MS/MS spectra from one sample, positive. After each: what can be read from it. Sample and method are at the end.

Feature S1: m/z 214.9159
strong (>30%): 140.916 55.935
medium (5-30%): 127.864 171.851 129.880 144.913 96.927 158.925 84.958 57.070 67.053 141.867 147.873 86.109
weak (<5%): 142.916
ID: Reads as inorganic or metal-containing ion. (p = 0.65). tR 902 s.

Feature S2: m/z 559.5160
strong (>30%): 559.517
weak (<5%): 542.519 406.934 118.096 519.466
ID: Best ion formula, uncertain: C34H68N2NaO2+. Another ion of the same compound would help confirm this. tR 771 s.

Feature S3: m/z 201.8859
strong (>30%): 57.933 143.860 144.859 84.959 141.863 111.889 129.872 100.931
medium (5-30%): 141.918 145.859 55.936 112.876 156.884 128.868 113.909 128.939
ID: Reads as inorganic or metal-containing ion. (p = 0.65). tR 904 s.

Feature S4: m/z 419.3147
strong (>30%): 71.086 149.022 57.070 85.101
medium (5-30%): 150.027 376.263 197.089 58.076
weak (<5%): 241.063 72.086 233.150
ID: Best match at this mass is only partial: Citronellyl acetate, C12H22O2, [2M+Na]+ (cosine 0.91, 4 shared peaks). Candidate ion formulas, none certain: C26H43O4+, score 0.79. Top candidate: [M+H]+ of C26H42O4. If C26H43O4+: peaks explained: 149.022 C8H5O3+, 85.101 C6H13+, 71.086 C5H11+, 57.070 C4H9+. tR 810 s.

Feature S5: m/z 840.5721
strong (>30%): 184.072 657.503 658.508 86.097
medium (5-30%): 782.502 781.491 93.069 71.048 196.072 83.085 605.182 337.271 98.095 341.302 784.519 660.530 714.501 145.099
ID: Best ion formula, uncertain: C46H83NO10P+. (p = 0.63). tR 859 s.
Peaks: 71.048 C4H7O+; 83.085 C6H11+; 93.069 C7H9+; 196.072 C6H15NO4P+; 337.271 C21H37O3+; 657.503 C34H74O9P+ (loss of C12H9NO)

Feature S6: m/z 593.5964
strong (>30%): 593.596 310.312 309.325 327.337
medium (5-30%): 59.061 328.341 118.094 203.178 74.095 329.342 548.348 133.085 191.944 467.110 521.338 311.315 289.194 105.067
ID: The ion is C38H77N2O2+. A better scan would help confirm this. (p = 0.98). tR 845 s.
Peaks: 59.061 C2H7N2+; 203.178 C15H23+; 309.325 C20H41N2+; 327.337 C20H43N2O+; 593.596 precursor

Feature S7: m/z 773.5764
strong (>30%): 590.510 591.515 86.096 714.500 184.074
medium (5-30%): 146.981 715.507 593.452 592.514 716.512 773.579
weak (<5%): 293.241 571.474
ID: Likely formula C40H83N2O8P ([M+Na]+, ion C40H83N2NaO8P+). (p = 0.80). tR 874 s.
Peaks: 86.096 C5H12N+; 293.241 C14H33N2O4+; 714.500 C37H74NNaO8P+ (loss of C3H9N); 773.579 precursor

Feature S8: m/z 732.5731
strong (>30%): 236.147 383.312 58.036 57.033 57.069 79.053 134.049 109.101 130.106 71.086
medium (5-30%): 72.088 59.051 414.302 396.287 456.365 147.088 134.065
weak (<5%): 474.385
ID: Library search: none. No formula scored well. Small ions: 109.101 C8H13+, 71.086 C5H11+, 57.069 C4H9+, 57.033 C3H5O+. tR 813 s.

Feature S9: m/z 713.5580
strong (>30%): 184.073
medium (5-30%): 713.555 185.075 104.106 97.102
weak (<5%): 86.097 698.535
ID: Best ion formula, uncertain: C40H78N2O6P+. (p = 0.69). tR 870 s.
Peaks: 97.102 C7H13+; 104.106 C5H14NO+; 713.555 precursor

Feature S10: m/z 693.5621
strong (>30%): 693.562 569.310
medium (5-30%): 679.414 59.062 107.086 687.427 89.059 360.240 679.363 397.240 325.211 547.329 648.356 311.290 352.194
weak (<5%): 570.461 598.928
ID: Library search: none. No formula scored well. Small ions: 107.086 C8H11+, 89.059 C4H9O2+. tR 848 s.

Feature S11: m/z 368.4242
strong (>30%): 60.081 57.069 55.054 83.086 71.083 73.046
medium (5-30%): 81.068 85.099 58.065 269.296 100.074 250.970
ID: Tentatively docosyl(trimethyl)azanium, CCCCCCCCCCCCCCCCCCCCCC[N+](C)(C)C or a related isomer (C25H54N, [M]+). (p = 0.52). tR 825 s.
Chance of each structure for C25H54N [M]+: docosyl(trimethyl)azanium, CCCCCCCCCCCCCCCCCCCCCC[N+](C)(C)C (38%); not listed (62%)
Peaks: 55.054 C4H7+; 57.069 C4H9+; 58.065 C3H8N+; 60.081 C3H10N+; 83.086 C6H11+

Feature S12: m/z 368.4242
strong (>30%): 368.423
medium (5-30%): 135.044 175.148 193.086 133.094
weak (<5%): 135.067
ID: Best ion formula, uncertain: C25H54N+. tR 804 s.

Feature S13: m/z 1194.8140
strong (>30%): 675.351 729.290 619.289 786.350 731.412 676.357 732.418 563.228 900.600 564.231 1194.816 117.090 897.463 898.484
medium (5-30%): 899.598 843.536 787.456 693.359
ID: Best ion formula, uncertain: C73H112NO12+. Another ion of the same compound would help confirm this. (p = 0.59). tR 651 s.
Peaks: 117.090 C6H13O2+; 675.351 C40H51O9+; 676.357 C40H52O9+•; 693.359 C40H53O10+; 729.290 C41H45O12+; 731.412 C44H59O9+; 732.418 C44H60O9+•; 786.350 C44H52NO12+; 843.536 C52H75O9+; 898.484 C53H70O12+•; 899.598 C56H83O9+; 900.600 C55H82NO9+; 1194.816 precursor

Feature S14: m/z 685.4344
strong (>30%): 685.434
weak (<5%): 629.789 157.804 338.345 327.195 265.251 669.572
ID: The ion is C42H63NaO4P+. Another ion of the same compound would help confirm this. tR 706 s.

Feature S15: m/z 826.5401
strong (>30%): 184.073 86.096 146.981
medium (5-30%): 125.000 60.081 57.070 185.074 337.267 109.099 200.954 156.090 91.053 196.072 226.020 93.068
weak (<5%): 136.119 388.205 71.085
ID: Best ion formula, uncertain: C46H78NNaO8P+. A better scan would help confirm this. (p = 0.73). tR 871 s.
Peaks: 57.070 C4H9+; 60.081 C3H10N+; 86.096 C5H12N+; 91.053 C7H7+; 146.981 C2H5NaO4P+

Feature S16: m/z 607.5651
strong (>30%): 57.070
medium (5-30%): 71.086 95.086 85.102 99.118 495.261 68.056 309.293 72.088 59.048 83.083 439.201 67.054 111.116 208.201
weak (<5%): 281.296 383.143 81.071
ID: The ion is C39H75O4+. A better scan would help confirm this. (p = 0.97). tR 642 s.
Peaks: 57.070 C4H9+; 59.048 C3H7O+; 67.054 C5H7+; 71.086 C5H11+; 95.086 C7H11+; 111.116 C8H15+

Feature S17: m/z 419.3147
strong (>30%): 149.023 71.086 57.071
medium (5-30%): 58.073 85.100 151.096 306.250 120.090 69.069 86.103 72.089 97.103 365.173 150.027
weak (<5%): 377.257
ID: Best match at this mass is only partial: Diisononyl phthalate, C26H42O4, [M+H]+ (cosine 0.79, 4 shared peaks). Candidate ion formulas, none certain: C26H43O4+, score 0.72. If C26H43O4+: fragments: 151.096 C6H15O4+, 149.023 C8H5O3+, 85.100 C6H13+, 71.086 C5H11+, 69.069 C5H9+, 57.071 C4H9+. tR 702 s.

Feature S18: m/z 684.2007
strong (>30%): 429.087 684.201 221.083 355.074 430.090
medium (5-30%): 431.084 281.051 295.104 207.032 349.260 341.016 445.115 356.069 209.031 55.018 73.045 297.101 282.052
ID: Reads as siloxane background ion. (p = 0.95). tR 749 s.

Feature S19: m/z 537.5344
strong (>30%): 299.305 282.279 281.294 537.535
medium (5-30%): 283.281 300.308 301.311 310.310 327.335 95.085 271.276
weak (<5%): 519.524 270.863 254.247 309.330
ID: Tentatively N-[2-(hexadecanoylamino)ethyl]hexadecanamide, CCCCCCCCCCCCCCCC(=O)NCCNC(=O)CCCCCCCCCCCCCCC or a related isomer (C34H68N2O2, [M+H]+). (p = 0.66). tR 773 s.
Chance of each structure for C34H68N2O2 [M+H]+: N-[2-(hexadecanoylamino)ethyl]hexadecanamide, CCCCCCCCCCCCCCCC(=O)NCCNC(=O)CCCCCCCCCCCCCCC (66%); not listed (34%)
Peaks: 95.085 C7H11+; 281.294 C18H37N2+; 282.279 C18H36NO+; 299.305 C18H39N2O+; 310.310 C20H40NO+; 327.335 C20H43N2O+; 519.524 C34H67N2O+ (loss of H2O); 537.535 precursor

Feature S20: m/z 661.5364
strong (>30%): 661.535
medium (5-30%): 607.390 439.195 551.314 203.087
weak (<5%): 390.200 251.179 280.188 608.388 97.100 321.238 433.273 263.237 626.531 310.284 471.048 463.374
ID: Best ion formula, uncertain: C39H74NaO6+. A better scan would help confirm this. tR 734 s.

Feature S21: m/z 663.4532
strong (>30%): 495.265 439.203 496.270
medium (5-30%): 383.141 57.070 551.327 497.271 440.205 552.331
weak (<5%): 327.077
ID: [M+H]+ of C42H63O4P, probably Tris(2,4-di-tert-butylphenyl)phosphate, CC(C)(C)c1ccc(OP(=O)(Oc2ccc(C(C)(C)C)cc2C(C)(C)C)Oc2ccc(C(C)(C)C)cc2C(C)(C)C)c(C(C)(C)C)c1. Likely class: Organic phosphoric acids and derivatives. (p = 0.82). tR 710 s.
Chance of each structure for C42H63O4P [M+H]+: Tris(2,4-di-tert-butylphenyl)phosphate, CC(C)(C)c1ccc(OP(=O)(Oc2ccc(C(C)(C)C)cc2C(C)(C)C)Oc2ccc(C(C)(C)C)cc2C(C)(C)C)c(C(C)(C)C)c1 (82%); not listed (18%)
Peaks: 57.070 C4H9+ (*C(C)(C)C); 327.077 C18H16O4P+; 383.141 C22H24O4P+; 439.203 C26H32O4P+; 495.265 C30H40O4P+ (loss of C12H24); 551.327 C34H48O4P+ (loss of C8H16)

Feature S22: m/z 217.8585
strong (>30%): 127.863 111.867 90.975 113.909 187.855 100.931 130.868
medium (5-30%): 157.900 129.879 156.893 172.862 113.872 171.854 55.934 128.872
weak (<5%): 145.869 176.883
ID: Reads as inorganic or metal-containing ion. (p = 0.65). tR 918 s.

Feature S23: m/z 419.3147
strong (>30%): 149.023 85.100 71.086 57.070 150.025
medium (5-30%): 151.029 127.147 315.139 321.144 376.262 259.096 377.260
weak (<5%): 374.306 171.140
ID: The ion is C26H43O4+. A better scan would help confirm this. (p = 0.98). tR 786 s.
Chance of each structure for C26H42O4 [M+H]+: Octyl decyl phthalate, CCCCCCCCCCOC(=O)c1ccccc1C(=O)OCCCCCCCC (16%); Diisononyl phthalate, CC(C)CCCCCCOC(=O)c1ccccc1C(=O)OCCCCCCC(C)C (13%); Dinonyl phthalate, CCCCCCCCCOC(=O)c1ccccc1C(=O)OCCCCCCCCC (10%); 1-O-heptyl 2-O-undecyl benzene-1,2-dicarboxylate, CCCCCCCCCCCOC(=O)c1ccccc1C(=O)OCCCCCCC (6%); 2-O-dodecyl 1-O-hexyl benzene-1,2-dicarboxylate, CCCCCCCCCCCCOC(=O)c1ccccc1C(=O)OCCCCCC (6%); not listed (49%)
Peaks: 57.070 C4H9+; 71.086 C5H11+; 149.023 C8H5O3+

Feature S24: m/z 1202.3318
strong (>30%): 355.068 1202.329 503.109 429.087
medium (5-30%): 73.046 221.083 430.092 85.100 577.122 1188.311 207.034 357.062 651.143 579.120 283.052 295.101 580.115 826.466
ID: Reads as siloxane background ion. (p = 0.95). tR 845 s.

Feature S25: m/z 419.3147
strong (>30%): 57.070 149.023 71.085 85.101
medium (5-30%): 133.084 86.105 389.152 171.140 322.142
weak (<5%): 245.192 208.165
ID: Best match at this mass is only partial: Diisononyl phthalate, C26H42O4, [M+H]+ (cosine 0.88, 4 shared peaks). Candidate ion formulas, none certain: C26H43O4+, score 0.69. Top candidate: [M+H]+ of C26H42O4. If C26H43O4+: assigned ions: 149.023 C8H5O3+, 85.101 C6H13+, 71.085 C5H11+, 57.070 C4H9+. tR 739 s.

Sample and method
Species: Tunicata
Mass spectrometer: 6545 Q-TOF LC/MS
Preparation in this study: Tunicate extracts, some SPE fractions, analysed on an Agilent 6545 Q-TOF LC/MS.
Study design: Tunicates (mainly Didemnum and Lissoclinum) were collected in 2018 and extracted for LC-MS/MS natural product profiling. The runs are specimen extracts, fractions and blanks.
Method: Agilent 6545 Q-TOF LC/MS
Material: tunicate
Dataset: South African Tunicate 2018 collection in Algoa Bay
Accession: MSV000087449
